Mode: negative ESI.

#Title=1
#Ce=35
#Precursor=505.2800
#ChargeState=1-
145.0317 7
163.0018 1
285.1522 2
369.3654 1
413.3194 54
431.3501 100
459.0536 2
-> Composition C28H41O8-; not identified further. A better scan would help confirm this. Some main peaks are unassigned, so the spectrum may be mixed. RT = 4597 s

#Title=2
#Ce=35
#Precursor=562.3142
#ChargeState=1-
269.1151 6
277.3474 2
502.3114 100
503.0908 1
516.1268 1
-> Best ion formula, uncertain: C27H49NO9P-. A better scan would help confirm this. RT = 4599 s

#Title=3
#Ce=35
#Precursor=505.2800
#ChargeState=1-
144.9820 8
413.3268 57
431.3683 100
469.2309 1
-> Composition C28H41O8-; not identified further. A better scan would help confirm this. Some main peaks are unassigned, so the spectrum may be mixed. RT = 4600 s

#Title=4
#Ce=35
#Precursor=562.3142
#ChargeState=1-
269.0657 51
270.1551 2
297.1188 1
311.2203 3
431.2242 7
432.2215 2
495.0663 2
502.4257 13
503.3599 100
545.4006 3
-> Best ion formula, uncertain: C27H49NO9P-. A better scan would help confirm this. Some main peaks are unassigned, so the spectrum may be mixed. RT = 4600 s

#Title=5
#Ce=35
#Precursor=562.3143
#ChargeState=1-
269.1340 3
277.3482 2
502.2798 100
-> Best ion formula, uncertain: C27H49NO9P-. A better scan would help confirm this. Some main peaks are unassigned, so the spectrum may be mixed. RT = 4602 s

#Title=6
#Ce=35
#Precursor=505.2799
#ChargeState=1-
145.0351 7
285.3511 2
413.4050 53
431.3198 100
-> Composition C28H41O8-; not identified further. A better scan would help confirm this. Some main peaks are unassigned, so the spectrum may be mixed. RT = 4602 s

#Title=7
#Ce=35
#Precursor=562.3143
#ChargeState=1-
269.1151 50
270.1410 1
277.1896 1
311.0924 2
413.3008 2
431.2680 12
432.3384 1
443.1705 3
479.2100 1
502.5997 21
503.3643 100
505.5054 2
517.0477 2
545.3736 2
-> Best ion formula, uncertain: C27H49NO9P-. A better scan would help confirm this. Some main peaks are unassigned, so the spectrum may be mixed. RT = 4603 s

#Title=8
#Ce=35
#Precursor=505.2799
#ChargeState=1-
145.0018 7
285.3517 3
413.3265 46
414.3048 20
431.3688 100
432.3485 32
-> Composition C28H41O8-; not identified further. A better scan would help confirm this. Some main peaks are unassigned, so the spectrum may be mixed. RT = 4603 s

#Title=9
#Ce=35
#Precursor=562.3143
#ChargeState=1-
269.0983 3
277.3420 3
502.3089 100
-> Best ion formula, uncertain: C27H49NO9P-. A better scan would help confirm this. RT = 4604 s.
Peaks:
502.3089: C26H47O7P-•

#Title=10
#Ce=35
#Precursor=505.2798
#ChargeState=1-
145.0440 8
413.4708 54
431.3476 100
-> Composition C28H41O8-; not identified further. A better scan would help confirm this. Some main peaks are unassigned, so the spectrum may be mixed. RT = 4605 s

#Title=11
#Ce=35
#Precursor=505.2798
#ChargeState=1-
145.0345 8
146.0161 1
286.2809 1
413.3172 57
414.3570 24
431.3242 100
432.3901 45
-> Best ion formula, uncertain: C28H41O8-. Some main peaks are unassigned, so the spectrum may be mixed. RT = 4605 s

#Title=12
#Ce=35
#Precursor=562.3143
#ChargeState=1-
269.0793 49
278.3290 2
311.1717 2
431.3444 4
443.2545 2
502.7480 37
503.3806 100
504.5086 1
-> Best ion formula, uncertain: C27H49NO9P-. Some main peaks are unassigned, so the spectrum may be mixed. RT = 4606 s

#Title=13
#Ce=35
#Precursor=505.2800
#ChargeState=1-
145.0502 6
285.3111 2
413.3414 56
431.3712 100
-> Composition C28H41O8-; not identified further. A better scan would help confirm this. Some main peaks are unassigned, so the spectrum may be mixed. RT = 4607 s

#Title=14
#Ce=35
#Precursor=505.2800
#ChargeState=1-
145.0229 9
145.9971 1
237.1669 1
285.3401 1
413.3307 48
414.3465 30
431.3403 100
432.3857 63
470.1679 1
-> Composition C28H41O8-; not identified further. A better scan would help confirm this. Some main peaks are unassigned, so the spectrum may be mixed. RT = 4608 s

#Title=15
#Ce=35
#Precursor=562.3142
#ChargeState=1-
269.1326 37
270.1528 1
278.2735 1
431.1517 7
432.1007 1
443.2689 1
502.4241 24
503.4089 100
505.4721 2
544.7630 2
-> Best ion formula, uncertain: C27H49NO9P-. A better scan would help confirm this. Some main peaks are unassigned, so the spectrum may be mixed. RT = 4608 s

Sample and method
Listed for the study as a whole: Petroselinum crispum, blank sample
Acquired on: LTQ-FT (Thermo Fisher Scientific)
Run details: treatment: cultivation shelf grown; organism: Petroselinum crispum; tissue: shoot
Title: LC-MS analysis of parsley
Accession: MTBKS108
